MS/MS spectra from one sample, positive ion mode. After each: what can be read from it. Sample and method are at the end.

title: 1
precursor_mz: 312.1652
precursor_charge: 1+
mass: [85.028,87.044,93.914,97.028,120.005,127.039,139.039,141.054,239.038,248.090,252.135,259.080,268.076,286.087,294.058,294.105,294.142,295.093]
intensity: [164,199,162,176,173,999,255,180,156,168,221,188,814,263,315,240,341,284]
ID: Ion formula probably C12H26NO8+. Another ion of the same compound would help confirm this. Observed at 0.9 min.

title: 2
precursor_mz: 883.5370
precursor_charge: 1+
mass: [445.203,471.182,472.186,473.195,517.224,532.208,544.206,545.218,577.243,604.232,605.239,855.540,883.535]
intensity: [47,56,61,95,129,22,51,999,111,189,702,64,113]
label: ["C29H25N4O+",null,"C27H26N3O5+",null,"C32H29N4O3+",null,null,"C33H29N4O4+","C34H33N4O5+","C35H32N4O6+•","C35H33N4O6+","C54H71N4O5+ (CO lost)","precursor"]
ID: C55H71N4O6+; most likely C55H70N4O6 as [M+H]+. No structure assigned. Likely class: Tetrapyrroles and derivatives. Observed at 12.8 min.
Ranked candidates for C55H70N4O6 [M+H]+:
- pheophytin b, C=CC1=C(C)C2=CC3=NC(=C4C5=NC(=CC6=NC(=CC1=N2)C(C=O)=C6CC)C(C)=C5C(=O)C4C(=O)OC)C(CCC(=O)OCC=C(C)CCCC(C)CCCC(C)CCCC(C)C)C3C (0.30)
- not listed (0.70)

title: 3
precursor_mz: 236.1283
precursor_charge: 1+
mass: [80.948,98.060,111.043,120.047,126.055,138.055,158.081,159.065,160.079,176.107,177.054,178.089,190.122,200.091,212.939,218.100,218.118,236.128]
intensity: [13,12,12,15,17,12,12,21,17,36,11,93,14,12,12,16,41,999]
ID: Ion formula C13H18NO3+; adduct and structure open. Observed at 0.7 min.

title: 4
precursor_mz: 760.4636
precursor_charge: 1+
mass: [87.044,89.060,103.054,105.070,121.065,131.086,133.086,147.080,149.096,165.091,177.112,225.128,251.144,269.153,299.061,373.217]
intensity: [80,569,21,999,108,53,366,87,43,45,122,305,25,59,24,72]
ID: By mass alone: 133.086 C6H13O3+, 131.086 C10H11+, 121.065 C8H9O+, 105.070 C8H9+, 89.060 C4H9O2+, 87.044 C4H7O2+. Observed at 10.4 min.

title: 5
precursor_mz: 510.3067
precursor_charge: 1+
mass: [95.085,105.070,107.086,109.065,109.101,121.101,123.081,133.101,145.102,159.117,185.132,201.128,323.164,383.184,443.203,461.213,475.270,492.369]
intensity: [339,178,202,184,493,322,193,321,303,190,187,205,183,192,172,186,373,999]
label: ["C7H11+","C8H9+","C8H11+","C7H9O+","C8H13+","C9H13+","C8H11O+","C10H13+","C11H13+","C12H15+","C14H17+","C14H17O+",null,null,null,null,"C27H39O7+ (H2O + NH3 lost)",null]
ID: Ion formula probably C27H44NO8+. Observed at 9.8 min.

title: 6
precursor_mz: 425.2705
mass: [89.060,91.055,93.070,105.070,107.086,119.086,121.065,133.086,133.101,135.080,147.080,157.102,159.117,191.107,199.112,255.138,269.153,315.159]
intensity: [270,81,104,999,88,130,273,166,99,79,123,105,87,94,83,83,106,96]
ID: By mass alone: 159.117 C12H15+, 157.102 C12H13+, 135.080 C9H11O+, 133.101 C10H13+, 121.065 C8H9O+, 119.086 C9H11+, 107.086 C8H11+, 105.070 C8H9+, 93.070 C7H9+, 91.055 C7H7+, 89.060 C4H9O2+. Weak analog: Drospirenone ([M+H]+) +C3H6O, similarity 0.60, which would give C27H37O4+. Observed at 9.7 min.

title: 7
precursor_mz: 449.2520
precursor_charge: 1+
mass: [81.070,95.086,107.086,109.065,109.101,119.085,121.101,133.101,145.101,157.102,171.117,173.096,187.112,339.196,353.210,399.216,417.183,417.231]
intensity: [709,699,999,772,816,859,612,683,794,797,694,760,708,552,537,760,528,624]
label: ["C6H9+","C7H11+","C8H11+","C7H9O+","C8H13+","C9H11+","C9H13+","C10H13+","C11H13+","C12H13+","C13H15+","C12H13O+","C13H15O+","C22H27O3+ (C3H10O4 lost)","C23H29O3+ (C2H8O4 lost)","C24H31O5+ (CH6O2 lost)",null,null]
ID: Ion formula probably C25H37O7+. Another ion of the same compound would help confirm this. Observed at 9.8 min.

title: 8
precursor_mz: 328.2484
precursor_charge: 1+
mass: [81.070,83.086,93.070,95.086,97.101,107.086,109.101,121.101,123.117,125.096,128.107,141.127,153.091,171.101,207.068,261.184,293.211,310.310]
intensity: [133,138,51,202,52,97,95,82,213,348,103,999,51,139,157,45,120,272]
label: ["C6H9+","C6H11+","C7H9+","C7H11+","C7H13+","C8H11+","C8H13+","C9H13+","C9H15+","C8H13O+",null,"C9H17O+ (C9H17NO3 lost)","C9H13O2+ (C9H21NO2 lost)","C9H15O3+ (C9H19NO lost)",null,"C17H25O2+ (CH9NO2 lost)","C18H29O3+ (H2O + NH3 lost)",null]
ID: C18H34NO4+; most likely C18H30O4 as [M+NH4]+. No structure assigned. Observed at 10.2 min.

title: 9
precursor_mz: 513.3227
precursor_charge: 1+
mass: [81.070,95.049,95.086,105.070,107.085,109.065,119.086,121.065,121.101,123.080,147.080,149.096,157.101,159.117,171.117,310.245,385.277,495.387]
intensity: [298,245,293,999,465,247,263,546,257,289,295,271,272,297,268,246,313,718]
label: ["C6H9+","C6H7O+","C7H11+","C8H9+","C8H11+","C7H9O+","C9H11+","C8H9O+","C9H13+","C8H11O+","C10H11O+","C10H13O+","C12H13+","C12H15+","C13H15+",null,null,null]
ID: Ion formula probably C31H45O6+. Observed at 9.6 min.

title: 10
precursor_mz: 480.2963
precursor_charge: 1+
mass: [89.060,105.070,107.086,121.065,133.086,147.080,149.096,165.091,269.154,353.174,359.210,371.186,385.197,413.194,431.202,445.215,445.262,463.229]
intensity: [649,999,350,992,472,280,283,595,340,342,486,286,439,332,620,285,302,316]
label: [null,"C8H9+","C8H11+","C8H9O+",null,"C10H11O+","C10H13O+","C10H13O2+",null,null,"C21H29NO4+•",null,null,null,null,null,null,null]
ID: Ion formula probably C26H42NO7+. Observed at 9.7 min.

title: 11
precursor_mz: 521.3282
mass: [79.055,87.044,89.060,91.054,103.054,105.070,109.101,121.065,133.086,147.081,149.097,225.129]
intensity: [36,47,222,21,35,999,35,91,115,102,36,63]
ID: By mass alone: 133.086 C6H13O3+, 121.065 C8H9O+, 105.070 C8H9+, 89.060 C4H9O2+. Observed at 10.3 min.

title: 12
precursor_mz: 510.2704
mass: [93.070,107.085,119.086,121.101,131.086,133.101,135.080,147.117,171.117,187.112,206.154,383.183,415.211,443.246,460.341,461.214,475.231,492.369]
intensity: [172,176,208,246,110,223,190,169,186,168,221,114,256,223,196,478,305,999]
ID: By mass alone: 171.117 C13H15+, 147.117 C11H15+, 133.101 C10H13+, 131.086 C10H11+, 121.101 C9H13+, 119.086 C9H11+, 107.085 C8H11+, 93.070 C7H9+. Observed at 9.6 min.

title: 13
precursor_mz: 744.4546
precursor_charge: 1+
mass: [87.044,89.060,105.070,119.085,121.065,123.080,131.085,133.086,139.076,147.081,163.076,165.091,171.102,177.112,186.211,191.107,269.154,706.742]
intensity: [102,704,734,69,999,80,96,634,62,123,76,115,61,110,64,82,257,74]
label: ["C4H7O2+","C4H9O2+","C8H9+","C9H11+","C8H9O+","C8H11O+","C10H11+","C6H13O3+","C8H11O2+","C10H11O+","C10H11O2+","C10H13O2+","C9H15O3+","C8H17O4+",null,"C12H15O2+","C18H21O2+",null]
ID: C38H66NO13+; most likely C38H62O13 as [M+NH4]+. No structure assigned. Observed at 9.7 min.

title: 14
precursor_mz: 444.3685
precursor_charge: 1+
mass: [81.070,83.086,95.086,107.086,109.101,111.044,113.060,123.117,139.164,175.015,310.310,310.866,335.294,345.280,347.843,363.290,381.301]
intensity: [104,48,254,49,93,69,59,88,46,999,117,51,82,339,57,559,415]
label: ["C6H9+","C6H11+","C7H11+","C8H11+","C8H13+","C6H7O2+","C6H9O2+","C9H15+",null,null,"C20H40NO+ (C5H10O4 lost)",null,"C22H39O2+ (C3H11NO3 lost)","C23H37O2+ (C2H13NO3 lost)",null,"C23H39O3+ (C2H11NO2 lost)","C23H41O4+ (C2H9NO lost)"]
ID: C25H50NO5+; most likely C25H46O5 as [M+NH4]+. No structure assigned. This scan alone may not settle the call. Observed at 11.6 min.

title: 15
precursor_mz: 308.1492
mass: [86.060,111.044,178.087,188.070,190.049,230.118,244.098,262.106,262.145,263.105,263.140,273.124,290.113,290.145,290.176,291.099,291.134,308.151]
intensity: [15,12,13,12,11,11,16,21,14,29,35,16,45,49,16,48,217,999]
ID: By mass alone: 111.044 C6H7O2+, 86.060 C4H8NO+. Observed at 1.6 min.

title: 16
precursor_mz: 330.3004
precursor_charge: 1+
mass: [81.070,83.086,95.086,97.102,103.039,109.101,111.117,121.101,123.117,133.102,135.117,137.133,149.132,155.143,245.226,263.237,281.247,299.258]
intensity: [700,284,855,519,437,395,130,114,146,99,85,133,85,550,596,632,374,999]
label: ["C6H9+","C6H11+","C7H11+","C7H13+","C4H7O3+","C8H13+","C8H15+","C9H13+","C9H15+","C10H13+ (C9H27NO3 lost)","C10H15+ (C9H25NO3 lost)","C10H17+ (C9H23NO3 lost)","C11H17+ (C8H23NO3 lost)","C10H19O+ (C9H21NO2 lost)","C18H29+ (CH11NO3 lost)","C18H31O+ (CH9NO2 lost)","C18H33O2+ (CH7NO lost)","C18H35O3+ (CH5N lost)"]
ID: C19H40NO3+; most likely C19H36O3 as [M+NH4]+. No structure assigned. Likely class: Fatty Acyls. Observed at 11.3 min.

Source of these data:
Source given for the study: environmental samples
Instrument: Q Exactive
Material: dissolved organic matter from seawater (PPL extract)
Extract: solid phase extraction (PPL), methanol
Method: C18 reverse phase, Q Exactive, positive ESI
Project: Lab ETNP 2017 and 2018
